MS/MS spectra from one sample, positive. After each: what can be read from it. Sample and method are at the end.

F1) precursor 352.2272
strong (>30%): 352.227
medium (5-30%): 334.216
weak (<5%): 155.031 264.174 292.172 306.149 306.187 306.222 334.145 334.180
Ion formula probably C23H30NO2+. RT = 4.6 min

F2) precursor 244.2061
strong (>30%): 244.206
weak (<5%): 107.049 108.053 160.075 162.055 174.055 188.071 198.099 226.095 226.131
No formula scored well. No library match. RT = 4.6 min

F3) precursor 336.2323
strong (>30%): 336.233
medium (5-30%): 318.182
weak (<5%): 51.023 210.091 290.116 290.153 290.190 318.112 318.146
Precursor loses C2H6O to 290.190. By mass alone: 51.023 C4H3+. No formula scored well. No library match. RT = 4.6 min

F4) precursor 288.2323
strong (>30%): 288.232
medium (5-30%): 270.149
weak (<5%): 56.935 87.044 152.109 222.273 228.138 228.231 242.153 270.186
Ion formula probably C19H30NO+. RT = 4.7 min

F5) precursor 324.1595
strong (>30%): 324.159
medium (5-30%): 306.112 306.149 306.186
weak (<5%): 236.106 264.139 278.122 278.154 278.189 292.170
Ion formula probably C20H22NO3+. RT = 4.7 min

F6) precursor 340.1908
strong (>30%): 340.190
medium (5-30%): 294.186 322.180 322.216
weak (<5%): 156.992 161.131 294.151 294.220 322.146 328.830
Composition C21H26NO3+; not identified further. RT = 4.9 min

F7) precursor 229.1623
strong (>30%): 229.162 [C13H25OS+ precursor]
medium (5-30%): 77.006 [C2H5OS+] 81.070 [C6H9+] 83.086 [C6H11+] 91.021 [C3H7OS+] 95.086 [C7H11+] 97.101 [C7H13+] 109.101 [C8H13+] 123.117 [C9H15+] 173.096
Ion formula probably C13H25OS+. Estimated probability 0.56. RT = 5.0 min

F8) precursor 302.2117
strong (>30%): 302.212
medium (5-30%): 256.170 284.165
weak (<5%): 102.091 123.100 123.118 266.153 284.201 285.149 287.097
Ion formula probably C19H28NO2+. Another ion of the same compound would help confirm this. RT = 5.0 min

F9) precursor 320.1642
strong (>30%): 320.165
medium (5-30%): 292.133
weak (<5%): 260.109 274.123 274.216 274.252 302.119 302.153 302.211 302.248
Ion formula probably C21H22NO2+. RT = 5.0 min

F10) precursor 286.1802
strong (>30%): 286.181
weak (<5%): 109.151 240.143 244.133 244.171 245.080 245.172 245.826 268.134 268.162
Ion formula probably C18H24NO2+. RT = 5.0 min

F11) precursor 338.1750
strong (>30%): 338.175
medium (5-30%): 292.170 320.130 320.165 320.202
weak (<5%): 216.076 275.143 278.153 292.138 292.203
Composition C21H24NO3+; not identified further. RT = 5.1 min

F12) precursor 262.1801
strong (>30%): 262.181 [C16H24NO2+ precursor]
medium (5-30%): 138.055 [C7H8NO2+] 152.070 [C8H10NO2+]
weak (<5%): 212.152 234.192 251.010
Ion C16H24NO2+, likely [M+H]+ of C16H23NO2; structure open. Estimated probability 0.79. RT = 5.2 min

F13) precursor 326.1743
strong (>30%): 326.176 [C20H24NO3+ precursor]
medium (5-30%): 121.065 [C8H9O+] 263.144 [C19H19O+ (loss of CH5NO2)] 280.170 [C19H22NO+ (loss of CH2O2)] 308.164 [C20H22NO2+ (loss of H2O)]
weak (<5%): 264.138 [C18H18NO+ (loss of C2H6O2)] 266.155 280.141 285.127 308.197
Ion formula probably C20H24NO3+. Estimated probability 0.54. RT = 5.2 min

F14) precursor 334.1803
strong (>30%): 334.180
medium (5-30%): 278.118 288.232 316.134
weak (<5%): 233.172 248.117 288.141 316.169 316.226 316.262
Ion formula probably C22H24NO2+. Another ion of the same compound would help confirm this. RT = 5.2 min

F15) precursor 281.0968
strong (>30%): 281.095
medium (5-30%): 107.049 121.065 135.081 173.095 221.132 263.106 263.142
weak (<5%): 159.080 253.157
By mass alone: 135.081 C9H11O+, 121.065 C8H9O+, 107.049 C7H7O+. Formula candidates: C21H13O+ 0.10. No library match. RT = 5.3 min

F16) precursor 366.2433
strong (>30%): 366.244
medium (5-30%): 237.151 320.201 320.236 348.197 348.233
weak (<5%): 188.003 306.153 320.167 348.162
Ion formula probably C24H32NO2+. RT = 5.3 min

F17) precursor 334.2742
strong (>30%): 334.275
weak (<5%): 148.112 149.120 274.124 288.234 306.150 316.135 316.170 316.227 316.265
Ion formula probably C21H36NO2+. RT = 5.4 min

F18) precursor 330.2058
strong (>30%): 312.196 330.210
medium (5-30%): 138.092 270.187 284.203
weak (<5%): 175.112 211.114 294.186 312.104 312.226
Precursor loses H2O to 312.196. Formula candidates: C20H28NO3+ 0.97. Top candidate: [M+H]+ of C20H27NO3. Under C20H28NO3+: peaks explained: 312.196 C20H26NO2+, 294.186 C20H24NO+, 175.112 C12H15O+, 138.092 C8H12NO+. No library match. RT = 5.5 min

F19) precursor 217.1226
strong (>30%): 199.112 [C14H15O+ (loss of H2O)] 217.122 [C14H17O2+ precursor]
medium (5-30%): 171.117 [C13H15+ (loss of CH2O2)] 202.078
weak (<5%): 119.086 129.070 131.086 143.085 [C11H11+ (loss of C3H6O2)] 161.096 175.076
Composition C14H17O2+; not identified further. A better scan would help confirm this. Estimated probability 0.92. RT = 5.6 min

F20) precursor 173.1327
strong (>30%): 173.133 [C13H17+ precursor]
medium (5-30%): 99.003 117.070 [C9H9+ (loss of C4H8)] 122.019 131.086 [C10H11+ (loss of C3H6)] 145.065 145.101 [C11H13+ (loss of C2H4)] 150.014 158.073 158.109 [C12H14+•]
Composition C13H17+; not identified further. A better scan would help confirm this. Estimated probability 0.93. RT = 5.9 min.
Chance of each structure for C13H18O [M+H-H2O]+: 1,4,4-trimethyl-2,3-dihydronaphthalen-1-ol, CC1(C)CCC(C)(O)c2ccccc21: 7%; 2-(5,6,7,8-tetrahydronaphthalen-2-yl)propan-2-ol, CC(C)(O)c1ccc2c(c1)CCCC2: 4%; 2-(5,6,7,8-tetrahydronaphthalen-1-yl)propan-2-ol, CC(C)(O)c1cccc2c1CCCC2: 3%; none of these: 86%

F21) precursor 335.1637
strong (>30%): 335.162 [C22H23O3+ precursor]
medium (5-30%): 121.064 [C8H9O+] 261.163 289.159 [C21H21O+ (loss of CH2O2)] 289.216 294.182 317.153 [C22H21O2+ (loss of H2O)] 317.211
weak (<5%): 107.049 [C7H7O+] 275.140
Ion formula probably C22H23O3+. Estimated probability 0.63. RT = 5.9 min

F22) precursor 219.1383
strong (>30%): 201.127 [C14H17O+ (loss of H2O)] 219.140 [C14H19O2+ precursor]
medium (5-30%): 109.101 [C8H13+] 123.080 [C8H11O+ (loss of C6H8O)] 145.101 [C11H13+ (loss of C3H6O2)] 149.096 [C10H13O+ (loss of C4H6O)] 159.117 [C12H15+ (loss of C2H4O2)] 163.112 [C11H15O+ (loss of C3H4O)] 173.133 [C13H17+ (loss of CH2O2)] 201.163
[M+H]+ of C14H18O2; a weak lead is Pterosin B, Cc1cc2c(c(C)c1CCO)C(=O)C(C)C2 or something close to it. Estimated probability 0.56. RT = 5.9 min.
Chance of each structure for C14H18O2 [M+H]+: Pterosin B, Cc1cc2c(c(C)c1CCO)C(=O)C(C)C2: 49%; none of these: 51%

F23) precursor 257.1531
strong (>30%): 77.006 95.086 [C7H11+] 211.149 [C16H19+ (loss of CH2O2)] 239.142 257.152 [C17H21O2+ precursor]
medium (5-30%): 69.070 [C5H9+] 81.070 [C6H9+] 97.101 [C7H13+] 197.132 [C15H17+ (loss of C2H4O2)] 201.127 [C14H17O+ (loss of C3H4O)]
Ion formula probably C17H21O2+. Estimated probability 0.83. RT = 6.0 min

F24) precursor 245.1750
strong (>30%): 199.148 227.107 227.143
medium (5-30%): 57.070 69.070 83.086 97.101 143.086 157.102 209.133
Composition C13H25O4+; not identified further. A better scan would help confirm this. RT = 6.1 min

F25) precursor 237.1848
strong (>30%): 95.085 [C7H11+] 109.101 [C8H13+] 121.101 [C9H13+] 191.179 [C14H23+ (loss of CH2O2)] 195.117 219.175 [C15H23O+ (loss of H2O)] 237.185 [C15H25O2+ precursor]
medium (5-30%): 107.086 [C8H11+] 135.117 [C10H15+] 209.133
Ion C15H25O2+, likely [M+H]+ of C15H24O2; structure open. Estimated probability 0.75. RT = 6.4 min

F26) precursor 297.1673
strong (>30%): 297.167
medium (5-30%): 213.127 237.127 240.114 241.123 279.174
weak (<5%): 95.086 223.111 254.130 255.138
By mass alone: 95.086 C7H11+. No formula scored well. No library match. RT = 6.5 min

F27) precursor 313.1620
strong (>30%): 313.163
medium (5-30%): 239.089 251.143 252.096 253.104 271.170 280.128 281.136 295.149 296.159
Precursor loses CH4O to 281.136. No formula scored well. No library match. RT = 6.5 min

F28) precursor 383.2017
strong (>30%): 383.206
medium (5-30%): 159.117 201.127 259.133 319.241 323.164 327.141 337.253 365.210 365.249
By mass alone: 159.117 C12H15+. No formula scored well. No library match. RT = 6.8 min

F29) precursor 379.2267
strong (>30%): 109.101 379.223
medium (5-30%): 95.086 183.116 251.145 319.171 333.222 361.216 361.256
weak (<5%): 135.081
Precursor loses H2O to 361.216, CH2O2 to 333.222. Formula candidates: C25H31O3+ 0.95. Under C25H31O3+: fragment formulas: 361.216 C25H29O2+, 333.222 C24H29O+, 183.116 C14H15+, 135.081 C9H11O+, 109.101 C8H13+, 95.086 C7H11+. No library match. RT = 6.9 min

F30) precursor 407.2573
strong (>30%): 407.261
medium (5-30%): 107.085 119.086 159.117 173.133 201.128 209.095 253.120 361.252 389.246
Precursor loses H2O to 389.246, CH2O2 to 361.252. By mass alone: 173.133 C13H17+, 159.117 C12H15+, 119.086 C9H11+, 107.085 C8H11+. Formula candidates: C19H39N2O5S+ 0.32. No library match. RT = 6.9 min

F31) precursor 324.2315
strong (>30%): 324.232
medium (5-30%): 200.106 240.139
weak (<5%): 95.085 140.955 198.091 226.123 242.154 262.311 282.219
Formula candidates: C22H30NO+ 0.62. Top candidate: [M+H]+ of C22H29NO. Under C22H30NO+: fragment formulas: 242.154 C16H20NO+, 240.139 C16H18NO+, 226.123 C15H16NO+, 200.106 C13H14NO+, 198.091 C13H12NO+, 95.085 C7H11+. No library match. RT = 7.0 min

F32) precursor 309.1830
strong (>30%): 309.183 [C19H26NaO2+ precursor]
medium (5-30%): 121.065 [C8H9O+] 135.080 [C9H11O+] 149.096 [C10H13O+] 173.096 [C12H13O+]
weak (<5%): 69.070 [C5H9+] 81.070 [C6H9+] 121.101 [C9H13+] 185.097 [C13H13O+] 187.113
Ion formula probably C19H26NaO2+. Another ion of the same compound would help confirm this. Estimated probability 0.74. RT = 7.0 min

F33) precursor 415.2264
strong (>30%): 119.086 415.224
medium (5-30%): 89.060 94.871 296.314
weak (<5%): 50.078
By mass alone: 119.086 C9H11+, 89.060 C4H9O2+. Formula candidates: C28H31O3+ 0.42. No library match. RT = 7.2 min

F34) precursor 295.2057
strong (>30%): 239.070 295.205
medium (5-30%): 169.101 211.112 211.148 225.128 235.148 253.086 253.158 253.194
Ion formula probably C21H27O+. RT = 7.4 min

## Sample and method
Source given for the study: environmental samples
Mass spectrometer: Q Exactive
Method: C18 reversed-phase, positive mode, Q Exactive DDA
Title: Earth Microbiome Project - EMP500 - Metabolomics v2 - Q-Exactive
